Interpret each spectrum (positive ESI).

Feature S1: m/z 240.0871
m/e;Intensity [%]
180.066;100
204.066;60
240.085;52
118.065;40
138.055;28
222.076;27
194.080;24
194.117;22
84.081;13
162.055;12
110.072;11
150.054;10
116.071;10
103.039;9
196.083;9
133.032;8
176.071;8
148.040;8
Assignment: Mass differences fit 2 H2O to 204.066, C2H4O2 to 180.066. Ranked ion formulas (unconfirmed): C11H14NO5+ (score 0.85, explains 67%). Top candidate: [M+H]+ of C11H13NO5. Assuming C11H14NO5+: peaks explained: 222.076 C11H12NO4+, 204.066 C11H10NO3+, 194.080 C10H12NO3+, 180.066 C9H10NO3+, 176.071 C10H10NO2+, 162.055 C9H8NO2+, 150.054 C8H8NO2+, 148.040 C8H6NO2+, 138.055 C7H8NO2+, 118.065 C8H8N+, 116.071 C5H10NO2+, 103.039 C4H7O3+, 84.081 C5H10N+. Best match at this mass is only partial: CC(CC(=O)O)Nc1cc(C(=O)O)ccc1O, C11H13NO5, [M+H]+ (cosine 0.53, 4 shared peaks). Retention time: 0.4 min.

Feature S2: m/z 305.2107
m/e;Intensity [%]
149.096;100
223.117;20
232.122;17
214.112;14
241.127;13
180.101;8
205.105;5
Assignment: Ion formula probably C19H29O3+. Retention time: 5.0 min.
Annotated peaks: 149.096: C10H13O+ (loss of C9H16O2)

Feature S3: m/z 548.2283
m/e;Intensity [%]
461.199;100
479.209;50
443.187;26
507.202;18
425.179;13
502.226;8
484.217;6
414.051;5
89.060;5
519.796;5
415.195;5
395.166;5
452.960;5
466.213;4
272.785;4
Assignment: No annotation. Retention time: 5.1 min.

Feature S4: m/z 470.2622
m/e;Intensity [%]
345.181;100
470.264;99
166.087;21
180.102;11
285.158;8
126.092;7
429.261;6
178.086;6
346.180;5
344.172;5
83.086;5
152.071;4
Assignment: By mass alone: 166.087 C9H12NO2+, 126.092 C7H12NO+. Ranked ion formulas (unconfirmed): C24H37N3NaO5+ (score 0.12, explains 93%). Retention time: 5.3 min.

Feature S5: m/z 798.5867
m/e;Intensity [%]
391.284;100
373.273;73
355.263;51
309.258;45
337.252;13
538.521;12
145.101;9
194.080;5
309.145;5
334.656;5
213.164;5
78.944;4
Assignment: Likely 12-Ketolithocholic acid, CC(CCC(=O)O)C1CCC2C3CCC4CC(O)CCC4(C)C3CC(=O)C12C or a close isomer (C24H38O4, [2M+NH4]+). Class: Steroids and steroid derivatives. This ion alone may not settle the call. Retention time: 5.5 min.
Annotated peaks: 145.101: C11H13+; 213.164: C16H21+; 309.258: C23H33+; 337.252: C24H33O+; 355.263: C24H35O2+; 373.273: C24H37O3+; 391.284: C24H39O4+; 538.521: C34H68NO3+

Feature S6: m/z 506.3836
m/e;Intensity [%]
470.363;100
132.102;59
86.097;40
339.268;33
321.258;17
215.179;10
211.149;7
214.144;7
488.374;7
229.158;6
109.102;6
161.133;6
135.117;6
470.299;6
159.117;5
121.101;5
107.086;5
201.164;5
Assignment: Likely leucinodeoxycholic acid, CC(C)CC(NC(=O)CCC(C)C1CCC2C3CCC4CC(O)CCC4(C)C3CC(O)C12C)C(=O)O or a close isomer (C30H51NO5, [M+H]+). Class: Steroids and steroid derivatives. Retention time: 5.9 min.
Annotated peaks: 86.097: C5H12N+; 107.086: C8H11+; 109.102: C8H13+; 121.101: C9H13+; 132.102: C6H14NO2+; 135.117: C10H15+; 159.117: C12H15+; 161.133: C12H17+; 201.164: C15H21+; 211.149: C16H19+; 214.144: C11H20NO3+; 215.179: C16H23+; 229.158: C16H21O+; 470.363: C30H48NO3+ (loss of 2 H2O); 488.374: C30H50NO4+ (loss of H2O)
Structure candidates for C30H51NO5 [M+H]+, most likely first: leucinodeoxycholic acid, CC(C)CC(NC(=O)CCC(C)C1CCC2C3CCC4CC(O)CCC4(C)C3CC(O)C12C)C(=O)O: 0.72; Ile-DCA, CCC(C)C(NC(=O)CCC(C)C1CCC2C3CCC4CC(O)CCC4(C)C3CC(O)C12C)C(=O)O: 0.03; not listed: 0.25

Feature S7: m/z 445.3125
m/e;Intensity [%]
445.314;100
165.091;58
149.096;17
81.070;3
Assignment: By mass alone: 149.096 C10H13O+, 81.070 C6H9+. Retention time: 6.1 min.

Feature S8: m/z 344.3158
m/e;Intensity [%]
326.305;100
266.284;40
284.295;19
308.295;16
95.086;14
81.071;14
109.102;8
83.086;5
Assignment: Likely the lipid Cer 20:0;O2 (C20H41NO3, [M+H]+). Retention time: 6.6 min.
Annotated peaks: 81.071: C6H9+; 83.086: C6H11+; 95.086: C7H11+; 109.102: C8H13+; 266.284: C18H36N+ (loss of C2H6O3); 284.295: C18H38NO+ (loss of C2H4O2); 308.295: C20H38NO+ (loss of 2 H2O); 326.305: C20H40NO2+ (loss of H2O)

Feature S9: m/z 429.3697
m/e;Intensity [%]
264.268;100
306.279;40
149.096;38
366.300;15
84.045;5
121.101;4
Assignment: By mass alone: 149.096 C10H13O+, 84.045 C4H6NO+. Retention time: 7.0 min.

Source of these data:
Species: Mus musculus
MS platform: Q Exactive
Preparation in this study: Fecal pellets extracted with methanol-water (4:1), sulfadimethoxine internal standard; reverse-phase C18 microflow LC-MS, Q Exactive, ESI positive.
Health: healthy
Material: feces
Treatment: iron-supplemented diet (0.6% Fe)
Time: day 96
Diet phase: returned to normal diet
Extract: methanol-water (4:1)
Method: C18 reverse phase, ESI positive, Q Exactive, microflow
Project: 09182020 Mouse diet study microflow
Repository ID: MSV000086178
